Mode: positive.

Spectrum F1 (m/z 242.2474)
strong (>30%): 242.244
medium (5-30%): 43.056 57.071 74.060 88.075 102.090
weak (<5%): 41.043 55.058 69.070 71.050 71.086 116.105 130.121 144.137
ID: Fragments with one fitting formula: 74.060 C3H8NO+, 71.086 C5H11+, 71.050 C4H7O+, 69.070 C5H9+, 57.071 C4H9+. No formula scored well. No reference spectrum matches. Elutes at 502 s.

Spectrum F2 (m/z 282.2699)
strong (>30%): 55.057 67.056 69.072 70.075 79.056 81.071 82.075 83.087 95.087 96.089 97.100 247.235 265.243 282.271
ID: Best ion formula, uncertain: C18H34NO+. The selected precursor is its M+2 isotope peak. Elutes at 503 s.

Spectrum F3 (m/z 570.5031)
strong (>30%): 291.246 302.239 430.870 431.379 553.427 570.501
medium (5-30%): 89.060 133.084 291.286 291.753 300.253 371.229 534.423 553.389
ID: Fragments with one fitting formula: 89.060 C4H9O2+. Commonly read as 89.060 (polyethylene glycol unit), though other structures fit. No formula scored well. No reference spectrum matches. Elutes at 499 s.

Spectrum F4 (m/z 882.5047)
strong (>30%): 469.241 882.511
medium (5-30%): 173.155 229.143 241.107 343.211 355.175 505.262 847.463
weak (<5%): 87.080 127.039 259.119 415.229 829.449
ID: Best ion formula, uncertain: C42H76NO18+. Elutes at 496 s.
Assigned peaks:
m/z 87.080 C5H11O+
m/z 127.039 C6H7O3+
m/z 173.155 C10H21O2+
m/z 229.143 C12H21O4+
m/z 241.107 C12H17O5+
m/z 259.119 C12H19O6+
m/z 343.211 C18H31O6+
m/z 355.175 C18H27O7+
m/z 415.229 C28H31O3+
m/z 505.262 C24H41O11+
m/z 847.463 C42H71O17+ (H2O + NH3 lost)
m/z 882.511 precursor

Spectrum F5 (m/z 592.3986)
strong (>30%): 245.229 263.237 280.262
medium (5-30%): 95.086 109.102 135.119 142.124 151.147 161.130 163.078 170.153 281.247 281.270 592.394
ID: Fragments with one fitting formula: 142.124 C8H16NO+, 109.102 C8H13+, 95.086 C7H11+. No formula scored well. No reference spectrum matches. Elutes at 503 s.

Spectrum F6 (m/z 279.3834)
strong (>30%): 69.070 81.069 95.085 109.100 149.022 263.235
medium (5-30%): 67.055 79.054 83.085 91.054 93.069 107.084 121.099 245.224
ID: Fragments with one fitting formula: 79.054 C6H7+, 69.070 C5H9+, 67.055 C5H7+. No formula scored well. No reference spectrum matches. Elutes at 501 s.

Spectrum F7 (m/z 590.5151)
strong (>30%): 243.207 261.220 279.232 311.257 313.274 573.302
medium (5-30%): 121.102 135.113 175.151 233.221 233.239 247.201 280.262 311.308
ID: Best ion formula, uncertain: C37H68NO4+. Elutes at 498 s.
Assigned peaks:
m/z 121.102 C9H13+
m/z 261.220 C18H29O+
m/z 279.232 C18H31O2+
m/z 280.262 C18H34NO+
m/z 311.257 C19H35O3+
m/z 313.274 C19H37O3+

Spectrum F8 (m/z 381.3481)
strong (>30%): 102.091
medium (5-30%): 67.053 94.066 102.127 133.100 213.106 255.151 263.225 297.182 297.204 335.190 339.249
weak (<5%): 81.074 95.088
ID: Fragments with one fitting formula: 102.127 C6H16N+. Formula candidates: C23H45N2O2+ (39% of fragment height). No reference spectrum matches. Elutes at 501 s.

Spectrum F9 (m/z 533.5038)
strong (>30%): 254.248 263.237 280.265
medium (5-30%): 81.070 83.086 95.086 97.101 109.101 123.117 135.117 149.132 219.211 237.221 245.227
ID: Formula candidates: C34H65N2O2+ (97% of fragment height). Under C34H65N2O2+: main product ions: 280.265 C18H34NO+, 263.237 C18H31O+, 254.248 C16H32NO+, 245.227 C18H29+, 237.221 C16H29O+, 219.211 C16H27+, 149.132 C11H17+, 135.117 C10H15+, 123.117 C9H15+, 109.101 C8H13+, 97.101 C7H13+, 95.086 C7H11+, 83.086 C6H11+, 81.070 C6H9+. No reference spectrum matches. Elutes at 496 s.

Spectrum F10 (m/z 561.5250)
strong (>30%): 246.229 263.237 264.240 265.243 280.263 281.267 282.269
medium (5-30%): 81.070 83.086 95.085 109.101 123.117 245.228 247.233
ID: The ion at 281.267 would be the monomer if this is a proton-bound dimer. Fragments with one fitting formula: 123.117 C9H15+, 109.101 C8H13+, 95.085 C7H11+, 83.086 C6H11+, 81.070 C6H9+. No formula scored well. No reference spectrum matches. Elutes at 502 s.

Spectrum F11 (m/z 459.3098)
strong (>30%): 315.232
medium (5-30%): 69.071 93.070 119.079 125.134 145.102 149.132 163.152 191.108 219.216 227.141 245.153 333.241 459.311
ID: Tentatively Chaxine B, CC(C)C(C)C=CC(C)C1CCC2C(=CC(=O)OC3(C)CCC(O)CC3=O)C(=O)CCC21C or a related isomer (C28H42O5, [M+H]+). Class: Prenol lipids. Elutes at 501 s.
Candidates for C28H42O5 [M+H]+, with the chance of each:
Chaxine B, CC(C)C(C)C=CC(C)C1CCC2C(=CC(=O)OC3(C)CCC(O)CC3=O)C(=O)CCC21C 0.41
CC(C)C(C)C=CC(C)C1CCC2C(=CC(=O)OC3CCC(C)(O)C(=O)C3)C(=O)CCC21C 0.16
none of these 0.43
Assigned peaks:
m/z 69.071 C5H9+
m/z 93.070 C7H9+
m/z 145.102 C11H13+
m/z 149.132 C11H17+
m/z 191.108 C12H15O2+
m/z 245.153 C16H21O2+
m/z 315.232 C21H31O2+
m/z 333.241 C21H33O3+
m/z 459.311 precursor

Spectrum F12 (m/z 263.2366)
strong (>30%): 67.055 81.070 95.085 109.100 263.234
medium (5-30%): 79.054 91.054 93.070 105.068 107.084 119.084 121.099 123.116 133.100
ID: The ion is C18H31O+. Class: Fatty Acyls. Elutes at 503 s.
Assigned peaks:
m/z 67.055 C5H7+
m/z 79.054 C6H7+
m/z 81.070 C6H9+
m/z 91.054 C7H7+
m/z 93.070 C7H9+
m/z 95.085 C7H11+
m/z 123.116 C9H15+

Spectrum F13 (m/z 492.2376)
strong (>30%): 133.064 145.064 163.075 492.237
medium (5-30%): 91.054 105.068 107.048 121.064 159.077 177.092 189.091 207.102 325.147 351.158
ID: Likely formula C29H30O6 ([M+NH4]+, ion C29H34NO6+). Elutes at 495 s.
Candidates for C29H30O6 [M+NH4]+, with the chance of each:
c1ccc(OCC2CO2)c(Cc2cccc(Cc3ccccc3OCC3CO3)c2OCC2CO2)c1 0.09
CC(c1ccc(OCC2CO2)cc1)(c1ccc(OCC2CO2)cc1)c1ccc(OCC2CO2)cc1 0.06
c1cc(OCC2CO2)ccc1Cc1ccc(Cc2ccc(OCC3CO3)cc2)c(OCC2CO2)c1 0.04
none of these 0.81
Assigned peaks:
m/z 91.054 C7H7+
m/z 121.064 C8H9O+
m/z 133.064 C9H9O+
m/z 145.064 C10H9O+
m/z 163.075 C10H11O2+
m/z 177.092 C11H13O2+
m/z 189.091 C12H13O2+
m/z 207.102 C12H15O3+
m/z 325.147 C23H19NO+•
m/z 351.158 C22H23O4+
m/z 492.237 precursor

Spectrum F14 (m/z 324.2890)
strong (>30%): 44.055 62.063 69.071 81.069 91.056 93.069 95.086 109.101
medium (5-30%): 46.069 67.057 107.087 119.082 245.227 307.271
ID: The ion is C20H38NO2+. Elutes at 494 s.

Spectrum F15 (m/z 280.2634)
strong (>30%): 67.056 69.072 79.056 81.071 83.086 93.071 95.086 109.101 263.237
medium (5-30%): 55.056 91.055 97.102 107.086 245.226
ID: The ion is C18H34NO+. Class: Fatty Acyls. Elutes at 503 s.
Assigned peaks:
m/z 81.071 C6H9+
m/z 83.086 C6H11+
m/z 91.055 C7H7+
m/z 93.071 C7H9+
m/z 95.086 C7H11+
m/z 97.102 C7H13+
m/z 107.086 C8H11+
m/z 109.101 C8H13+
m/z 245.226 C18H29+ (H2O + NH3 lost)
m/z 263.237 C18H31O+ (NH3 lost)

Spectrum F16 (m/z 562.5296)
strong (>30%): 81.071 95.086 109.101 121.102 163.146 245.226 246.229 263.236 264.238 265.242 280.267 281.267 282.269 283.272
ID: Fragments with one fitting formula: 121.102 C9H13+, 109.101 C8H13+, 95.086 C7H11+, 81.071 C6H9+. No formula scored well. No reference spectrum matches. Elutes at 499 s.

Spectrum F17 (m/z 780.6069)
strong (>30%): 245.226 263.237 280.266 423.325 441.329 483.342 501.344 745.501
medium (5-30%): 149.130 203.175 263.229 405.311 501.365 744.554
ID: No formula scored well. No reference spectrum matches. Elutes at 500 s.

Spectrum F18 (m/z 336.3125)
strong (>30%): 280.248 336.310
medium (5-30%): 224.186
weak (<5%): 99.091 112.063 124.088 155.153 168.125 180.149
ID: Tentatively 2-N,2-N,4-N,4-N-tetrabutyl-1,3,5-triazine-2,4-diamine, CCCCN(CCCC)c1ncnc(N(CCCC)CCCC)n1 (C19H37N5, [M+H]+). Elutes at 498 s.
Candidates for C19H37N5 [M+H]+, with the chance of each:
2-N,2-N,4-N,4-N-tetrabutyl-1,3,5-triazine-2,4-diamine, CCCCN(CCCC)c1ncnc(N(CCCC)CCCC)n1 0.59
CC(C)CN(CC(C)C)c1ncnc(N(CC(C)C)CC(C)C)n1 (in silico) 0.03
none of these 0.38
Assigned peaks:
m/z 99.091 C5H11N2+
m/z 168.125 C7H14N5+
m/z 180.149 C10H18N3+
m/z 224.186 C11H22N5+
m/z 280.248 C15H30N5+ (C4H8 lost)
m/z 336.310 precursor

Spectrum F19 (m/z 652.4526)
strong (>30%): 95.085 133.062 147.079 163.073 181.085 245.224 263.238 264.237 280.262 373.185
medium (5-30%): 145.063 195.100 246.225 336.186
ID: Fragments with one fitting formula: 95.085 C7H11+. No formula scored well. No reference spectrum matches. Elutes at 502 s.

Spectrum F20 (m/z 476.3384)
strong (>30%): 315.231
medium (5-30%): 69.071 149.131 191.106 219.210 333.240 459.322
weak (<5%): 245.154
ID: Tentatively Chaxine B, CC(C)C(C)C=CC(C)C1CCC2C(=CC(=O)OC3(C)CCC(O)CC3=O)C(=O)CCC21C or a related isomer (C28H42O5, [M+NH4]+). Class: Prenol lipids. Elutes at 501 s.
Candidates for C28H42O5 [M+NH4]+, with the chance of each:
Chaxine B, CC(C)C(C)C=CC(C)C1CCC2C(=CC(=O)OC3(C)CCC(O)CC3=O)C(=O)CCC21C 0.41
CC(C)C(C)C=CC(C)C1CCC2C(=CC(=O)OC3CCC(C)(O)C(=O)C3)C(=O)CCC21C 0.06
none of these 0.53
Assigned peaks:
m/z 69.071 C5H9+
m/z 191.106 C12H15O2+
m/z 219.210 C16H27+
m/z 245.154 C16H21O2+
m/z 315.231 C21H31O2+

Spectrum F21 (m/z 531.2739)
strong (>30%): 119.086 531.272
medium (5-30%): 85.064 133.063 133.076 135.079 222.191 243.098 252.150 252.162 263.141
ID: Fragments with one fitting formula: 133.076 C8H9N2+, 119.086 C9H11+. No formula scored well. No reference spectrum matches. Elutes at 504 s.

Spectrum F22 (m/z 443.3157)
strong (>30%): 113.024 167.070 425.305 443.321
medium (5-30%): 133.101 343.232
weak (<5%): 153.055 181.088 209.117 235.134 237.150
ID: Neutral losses: H2O to 425.305. Fragments with one fitting formula: 133.101 C10H13+, 113.024 C5H5O3+. No formula scored well. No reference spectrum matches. Elutes at 496 s.

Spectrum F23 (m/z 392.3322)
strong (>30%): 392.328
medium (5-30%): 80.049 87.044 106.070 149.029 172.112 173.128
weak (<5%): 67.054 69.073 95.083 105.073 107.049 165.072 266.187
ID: Fragments with one fitting formula: 172.112 C12H14N+, 87.044 C4H7O2+, 80.049 C5H6N+, 67.054 C5H7+. No formula scored well. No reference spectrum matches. Elutes at 501 s.

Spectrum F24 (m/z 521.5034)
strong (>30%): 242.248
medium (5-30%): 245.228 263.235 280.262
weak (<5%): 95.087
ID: Formula candidates: C33H65N2O2+ (88% of fragment height). Under C33H65N2O2+: peaks explained: 280.262 C18H34NO+, 263.235 C18H31O+, 245.228 C18H29+, 242.248 C15H32NO+, 95.087 C7H11+. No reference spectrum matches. Elutes at 502 s.

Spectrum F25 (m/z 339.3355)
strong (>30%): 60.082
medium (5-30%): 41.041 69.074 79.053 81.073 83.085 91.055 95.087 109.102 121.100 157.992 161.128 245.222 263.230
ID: Best ion formula, uncertain: C21H43N2O+. This scan alone may not settle the call. Some main peaks are unassigned, so the spectrum may be mixed. Elutes at 502 s.

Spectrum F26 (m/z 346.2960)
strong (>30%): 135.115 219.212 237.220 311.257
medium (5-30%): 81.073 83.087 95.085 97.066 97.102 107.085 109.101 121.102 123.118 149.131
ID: Likely formula C19H36O4 ([M+NH4]+, ion C19H40NO4+). Class: Glycerolipids. Elutes at 495 s.
Assigned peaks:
m/z 83.087 C6H11+
m/z 95.085 C7H11+
m/z 97.066 C6H9O+
m/z 97.102 C7H13+
m/z 107.085 C8H11+
m/z 109.101 C8H13+
m/z 121.102 C9H13+
m/z 219.212 C16H27+
m/z 311.257 C19H35O3+ (H2O + NH3 lost)

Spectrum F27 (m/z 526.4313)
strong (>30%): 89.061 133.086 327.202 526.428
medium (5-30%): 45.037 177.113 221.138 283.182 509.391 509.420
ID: Likely formula C27H56O8 ([M+NH4]+, ion C27H60NO8+). Class: Organooxygen compounds. Elutes at 495 s.
Assigned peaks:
m/z 327.202 C14H31O8+
m/z 526.428 precursor

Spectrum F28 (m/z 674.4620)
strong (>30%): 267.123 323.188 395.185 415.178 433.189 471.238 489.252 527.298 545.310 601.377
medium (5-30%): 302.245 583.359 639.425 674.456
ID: The ion is C39H64NO8+. Class: Benzene and substituted derivatives. Elutes at 500 s.
Assigned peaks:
m/z 267.123 C14H19O5+
m/z 323.188 C21H25NO2+•
m/z 489.252 C27H37O8+
m/z 545.310 C31H45O8+
m/z 601.377 C35H53O8+ (C4H11N lost)
m/z 639.425 C39H59O7+ (H2O + NH3 lost)
m/z 674.456 precursor

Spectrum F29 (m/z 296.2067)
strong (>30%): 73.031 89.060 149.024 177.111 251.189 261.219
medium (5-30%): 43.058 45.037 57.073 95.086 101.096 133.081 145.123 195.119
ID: Fragments with one fitting formula: 145.123 C8H17O2+, 95.086 C7H11+, 89.060 C4H9O2+. Commonly read as 89.060 (polyethylene glycol unit), though other structures fit. No formula scored well. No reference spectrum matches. Elutes at 494 s.

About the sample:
Instrument: TripleTOF 5600
Sample: method: positive mode, TripleTOF 5600; run type: pooled QC
Dataset: Nitrogen deposition soil samples
